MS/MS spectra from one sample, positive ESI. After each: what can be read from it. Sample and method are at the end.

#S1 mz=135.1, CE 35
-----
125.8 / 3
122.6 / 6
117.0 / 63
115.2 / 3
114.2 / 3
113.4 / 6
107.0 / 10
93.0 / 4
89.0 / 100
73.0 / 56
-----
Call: Ion formula probably C6H15O3+. This spectrum alone may not be enough to confirm it. RT = 18.0 min

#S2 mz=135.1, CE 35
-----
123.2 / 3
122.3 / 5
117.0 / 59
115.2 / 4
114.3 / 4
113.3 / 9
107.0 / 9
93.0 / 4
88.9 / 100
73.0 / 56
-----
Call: Ion formula probably C6H15O3+. This spectrum alone may not be enough to confirm it. RT = 18.1 min

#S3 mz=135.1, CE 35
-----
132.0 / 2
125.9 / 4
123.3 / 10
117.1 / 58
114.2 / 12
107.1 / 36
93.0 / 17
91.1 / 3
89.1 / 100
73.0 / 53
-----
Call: Ion formula probably C6H15O3+. This spectrum alone may not be enough to confirm it. RT = 17.9 min

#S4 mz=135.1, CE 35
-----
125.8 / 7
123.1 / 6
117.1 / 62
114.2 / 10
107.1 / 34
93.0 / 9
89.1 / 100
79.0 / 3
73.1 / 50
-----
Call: Ion formula probably C6H15O3+. This spectrum alone may not be enough to confirm it. RT = 18.1 min

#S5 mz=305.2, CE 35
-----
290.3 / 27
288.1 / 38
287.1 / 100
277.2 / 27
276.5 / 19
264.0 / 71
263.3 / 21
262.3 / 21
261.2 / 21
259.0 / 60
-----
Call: Ion formula probably C12H26NaO7+. This spectrum alone may not be enough to confirm it. RT = 18.1 min

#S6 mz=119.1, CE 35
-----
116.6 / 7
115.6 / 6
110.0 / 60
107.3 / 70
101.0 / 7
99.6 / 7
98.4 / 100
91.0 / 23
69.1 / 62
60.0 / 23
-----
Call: Ion formula probably C6H15O2+. This spectrum alone may not be enough to confirm it. RT = 17.9 min

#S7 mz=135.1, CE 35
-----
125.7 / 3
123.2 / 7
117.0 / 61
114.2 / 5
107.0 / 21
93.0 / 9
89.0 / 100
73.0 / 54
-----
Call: Ion formula probably C6H15O3+. This spectrum alone may not be enough to confirm it. RT = 17.9 min

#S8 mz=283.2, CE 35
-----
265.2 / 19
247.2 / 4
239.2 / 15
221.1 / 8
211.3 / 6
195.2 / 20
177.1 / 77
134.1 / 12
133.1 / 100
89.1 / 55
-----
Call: Ion formula probably C12H27O7+. This spectrum alone may not be enough to confirm it. RT = 18.2 min

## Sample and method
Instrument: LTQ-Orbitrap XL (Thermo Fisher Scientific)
This injection: blank injection
Data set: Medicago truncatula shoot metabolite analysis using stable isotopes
